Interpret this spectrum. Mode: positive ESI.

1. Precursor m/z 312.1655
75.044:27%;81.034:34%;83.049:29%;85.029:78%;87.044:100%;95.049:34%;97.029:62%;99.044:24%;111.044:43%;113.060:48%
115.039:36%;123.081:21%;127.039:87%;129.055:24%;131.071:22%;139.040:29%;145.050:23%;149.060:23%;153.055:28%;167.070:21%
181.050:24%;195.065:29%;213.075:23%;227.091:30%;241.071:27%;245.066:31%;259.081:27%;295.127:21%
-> Tentative composition C12H26NO8+. Estimated probability 0.52. Eluted at 55 s.
Peaks:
- 227.091: C11H15O5+ (loss of CH11NO3)
- 213.075: C10H13O5+ (loss of C2H13NO3)
- 195.065: C10H11O4+ (loss of C2H15NO4)
- 181.050: C9H9O4+ (loss of C3H17NO4)
- 167.070: C9H11O3+ (loss of C3H15NO5)
- 153.055: C8H9O3+ (loss of C4H17NO5)
- 149.060: C9H9O2+ (loss of C3H17NO6)
- 145.050: C6H9O4+ (loss of C6H17NO4)
- 139.040: C7H7O3+ (loss of C5H19NO5)
- 131.071: C6H11O3+ (loss of C6H15NO5)
- 129.055: C6H9O3+ (loss of C6H17NO5)
- 127.039: C6H7O3+ (loss of C6H19NO5)
- 123.081: C8H11O+ (loss of C4H15NO7)
- 115.039: C5H7O3+ (loss of C7H19NO5)
- 113.060: C6H9O2+ (loss of C6H17NO6)
- 111.044: C6H7O2+
- 99.044: C5H7O2+
- 97.029: C5H5O2+
- 95.049: C6H7O+
- 87.044: C4H7O2+
- 85.029: C4H5O2+
- 83.049: C5H7O+
- 81.034: C5H5O+
- 75.044: C3H7O2+

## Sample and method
Source given for the study: Ocean Environmental Samples
Mass spectrometer: Q Exactive
Sample metadata: method: Q Exactive LC-MS
Title: 220420 PlumesBlooms EnvMetabOrbi
Repository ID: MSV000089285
